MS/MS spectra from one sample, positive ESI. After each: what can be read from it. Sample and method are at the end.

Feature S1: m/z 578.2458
strong (>30%): 309.255 [C23H33+] 337.250 [C24H33O+] 355.263 356.267 480.273
medium (5-30%): 126.023 145.100 [C11H13+] 159.115 [C12H15+] 163.145 199.152 [C12H23S+] 201.161 213.167 [C13H25S+] 215.178 [C16H23+] 227.149 241.195 [C18H25+] 259.169 [C17H23O2+] 310.259 319.242 338.252 462.264 481.280 [C26H41O8+ (loss of H3NOS2)] 576.264
Call: Ion C26H44NO9S2+, likely [M+H]+ of C26H43NO9S2; structure open. Likely class: Steroids and steroid derivatives. RT 239 s.
Ranked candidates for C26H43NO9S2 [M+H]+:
  CC(CCC(=O)NCCS(=O)(=O)O)C1CCC2C3CCC4CC(OS(=O)(=O)O)CCC4(C)C3CC(=O)C12C (in silico) (0.15)
  none of these (0.85)

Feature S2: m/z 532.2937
strong (>30%): 126.022 [C2H8NO3S+] 148.005 [C4H6NO3S+] 199.147 [C15H19+] 253.195 [C19H25+] 307.238 335.236 [C24H31O+] 411.251 460.253 [C26H38NO4S+ (loss of H8O4)] 478.259 [C26H40NO5S+ (loss of 3 H2O)]
medium (5-30%): 145.101 [C11H13+] 147.119 [C8H19S+] 197.135 [C12H21S+] 208.064 [C7H14NO4S+] 211.149 [C16H19+] 213.163 [C16H21+] 225.132 227.141 [C16H19O+] 253.161 [C15H25OS+] 281.227 336.233 353.249 479.267 [C23H43O8S+ (loss of C3H3N)]
Call: Ion formula probably C26H46NO8S+. RT 240 s.

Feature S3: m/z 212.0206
strong (>30%): 167.993 [C7H6NS2+ (loss of C2H4O)]
medium (5-30%): 109.015 124.024 135.016 136.023 150.039 160.024 165.977 [C7H4NS2+ (loss of C2H6O)] 168.997 169.988 194.009 [C9H8NS2+ (loss of H2O)] 212.024
weak (<5%): 196.013
Call: Likely 2-(1,3-benzothiazol-2-ylsulfanyl)ethanol, OCCSc1nc2ccccc2s1 (C9H9NOS2, [M+H]+). Likely class: Benzothiazoles. RT 245 s.
Ranked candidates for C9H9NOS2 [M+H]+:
  2-(1,3-benzothiazol-2-ylsulfanyl)ethanol, OCCSc1nc2ccccc2s1 (0.72)
  1-(1,3-benzothiazol-2-ylsulfanyl)ethanol, CC(O)Sc1nc2ccccc2s1 (0.03)
  2-(2,1-benzothiazol-3-ylsulfanyl)ethanol, OCCSc1snc2ccccc12 (0.03)
  none of these (0.22)

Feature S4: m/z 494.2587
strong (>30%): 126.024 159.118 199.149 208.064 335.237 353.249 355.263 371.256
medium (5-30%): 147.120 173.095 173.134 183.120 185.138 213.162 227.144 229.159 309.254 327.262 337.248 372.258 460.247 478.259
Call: Low-mass fragments fit 159.118 C12H15+. RT 250 s.

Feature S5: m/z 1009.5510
strong (>30%): 462.266 480.276
medium (5-30%): 337.252 351.231 463.269 464.269 476.246 477.250 481.280 494.255 495.260 498.287 499.289 516.301
weak (<5%): 209.136 [C13H21S+] 333.220
Call: Ion formula probably C52H85N2O13S2+. This ion alone may not settle the call. RT 255 s.

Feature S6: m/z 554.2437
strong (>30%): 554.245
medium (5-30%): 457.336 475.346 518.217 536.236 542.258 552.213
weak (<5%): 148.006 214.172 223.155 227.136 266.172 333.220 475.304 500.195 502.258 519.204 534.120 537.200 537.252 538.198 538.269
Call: Ion formula probably C29H36N3O8+. This scan alone may not settle the call. RT 262 s.

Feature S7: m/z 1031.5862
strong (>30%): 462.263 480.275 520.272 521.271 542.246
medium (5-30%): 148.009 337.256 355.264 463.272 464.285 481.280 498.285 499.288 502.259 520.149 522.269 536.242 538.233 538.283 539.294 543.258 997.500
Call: Ion formula probably C52H91N2O14S2+. Much of the strong signal is not assigned to this ion. RT 263 s.

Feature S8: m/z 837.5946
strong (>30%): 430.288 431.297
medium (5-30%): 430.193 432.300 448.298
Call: Ion C48H82N2NaO8+, likely [2M+Na]+ of C24H41NO4; structure open. Likely class: Steroids and steroid derivatives. This ion alone may not settle the call. RT 274 s.

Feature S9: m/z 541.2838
strong (>30%): 443.311 [C26H44NaO4+ (loss of H2O4S)] 461.324 [C26H46NaO5+ (loss of SO3)]
medium (5-30%): 119.087 [C9H11+] 143.087 [C11H11+] 145.101 [C11H13+] 147.116 [C11H15+] 148.005 199.145 253.193 337.249 444.318 461.264 462.329 479.341
weak (<5%): 105.064 203.153 396.261 413.262 480.351 504.320 524.222 525.242
Call: Likely CC(CCC(CCO)OS(=O)(=O)O)C1CCC2C3C(O)CC4CC(O)CCC4(C)C3CC(O)C12C or a close isomer (C26H46O8S, [M+Na]+). Likely class: Steroids and steroid derivatives. RT 276 s.

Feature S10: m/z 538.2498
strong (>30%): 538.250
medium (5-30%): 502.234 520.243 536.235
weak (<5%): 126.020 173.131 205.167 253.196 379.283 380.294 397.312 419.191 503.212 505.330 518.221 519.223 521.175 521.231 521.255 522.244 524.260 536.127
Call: Ranked ion formulas (unconfirmed): C26H42ClNNaO7+ (70% of fragment height). Losses from the precursor: H2O to 520.243. RT 282 s.

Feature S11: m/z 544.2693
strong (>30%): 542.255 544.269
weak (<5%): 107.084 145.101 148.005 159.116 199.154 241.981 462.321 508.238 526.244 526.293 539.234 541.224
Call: Ranked ion formulas (unconfirmed): C28H43NNaO6S+ (58% of fragment height). Low-mass fragments fit 145.101 C11H13+. RT 284 s.

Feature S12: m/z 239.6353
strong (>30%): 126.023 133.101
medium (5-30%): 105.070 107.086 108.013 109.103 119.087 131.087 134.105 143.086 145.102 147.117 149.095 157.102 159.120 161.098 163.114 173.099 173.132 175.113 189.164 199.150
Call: No confident match or formula. RT 289 s.

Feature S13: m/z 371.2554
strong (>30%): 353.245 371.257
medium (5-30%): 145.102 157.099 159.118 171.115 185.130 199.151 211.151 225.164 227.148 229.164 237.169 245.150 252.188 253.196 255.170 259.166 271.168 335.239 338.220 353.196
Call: Ion formula probably C24H35O3+. RT 295 s.

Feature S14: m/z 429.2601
strong (>30%): 429.260 [C24H38NaO5+ precursor]
medium (5-30%): 355.263 356.256
weak (<5%): 150.109 155.088 161.132 [C12H17+] 163.153 169.080 184.117 211.135 222.155 245.157 246.156 252.171 279.195 305.221 319.232 336.248 353.236 373.270 [C22H38NaO3+ (loss of C2O2)]
Call: Ion formula probably C24H38NaO5+. This scan alone may not settle the call. RT 296 s.

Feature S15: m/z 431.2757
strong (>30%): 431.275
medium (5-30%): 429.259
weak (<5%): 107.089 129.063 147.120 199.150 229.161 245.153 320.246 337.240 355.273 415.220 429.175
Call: Ion formula probably C24H40NaO5+. RT 297 s.

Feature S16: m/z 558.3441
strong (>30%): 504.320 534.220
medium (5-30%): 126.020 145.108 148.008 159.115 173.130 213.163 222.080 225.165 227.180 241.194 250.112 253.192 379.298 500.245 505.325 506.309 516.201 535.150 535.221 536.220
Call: Ion C29H52NO7S+, likely [M+H]+ of C29H51NO7S; structure open. Much of the strong signal is not assigned to this ion. RT 297 s.

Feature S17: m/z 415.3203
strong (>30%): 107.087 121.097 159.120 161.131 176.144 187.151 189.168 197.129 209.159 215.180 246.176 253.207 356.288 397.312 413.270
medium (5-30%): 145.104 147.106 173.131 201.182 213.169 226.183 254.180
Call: Ion formula probably C27H43O3+. RT 304 s.

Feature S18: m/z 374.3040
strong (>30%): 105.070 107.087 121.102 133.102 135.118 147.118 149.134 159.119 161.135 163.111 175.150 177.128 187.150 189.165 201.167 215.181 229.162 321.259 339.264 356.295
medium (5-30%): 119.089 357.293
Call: Ion formula probably C24H40NO2+. This ion alone may not settle the call. RT 305 s.

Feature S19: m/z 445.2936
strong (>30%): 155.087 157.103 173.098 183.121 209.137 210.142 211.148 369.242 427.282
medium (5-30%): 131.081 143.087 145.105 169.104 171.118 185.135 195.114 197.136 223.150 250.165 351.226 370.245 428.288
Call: Ion formula probably C27H41O5+. This scan alone may not settle the call. Much of the strong signal is not assigned to this ion. RT 308 s.

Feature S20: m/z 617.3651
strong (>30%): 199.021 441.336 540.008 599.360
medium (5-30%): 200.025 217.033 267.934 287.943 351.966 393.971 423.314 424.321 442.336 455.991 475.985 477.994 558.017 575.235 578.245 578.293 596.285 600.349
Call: Ion formula probably C33H54NaO9+. RT 315 s.

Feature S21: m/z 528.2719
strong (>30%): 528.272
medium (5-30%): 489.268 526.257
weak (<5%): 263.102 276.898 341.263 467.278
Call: Ion formula probably C28H43KNO6+. This ion alone may not settle the call. RT 322 s.

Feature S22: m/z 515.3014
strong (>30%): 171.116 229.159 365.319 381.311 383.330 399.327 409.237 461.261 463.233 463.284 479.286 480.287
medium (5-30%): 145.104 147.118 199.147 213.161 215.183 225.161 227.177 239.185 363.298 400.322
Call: Ion formula probably C27H47O7S+. This scan alone may not settle the call. RT 325 s.

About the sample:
Source given for the study: animalia
MS platform: maXis
Preparation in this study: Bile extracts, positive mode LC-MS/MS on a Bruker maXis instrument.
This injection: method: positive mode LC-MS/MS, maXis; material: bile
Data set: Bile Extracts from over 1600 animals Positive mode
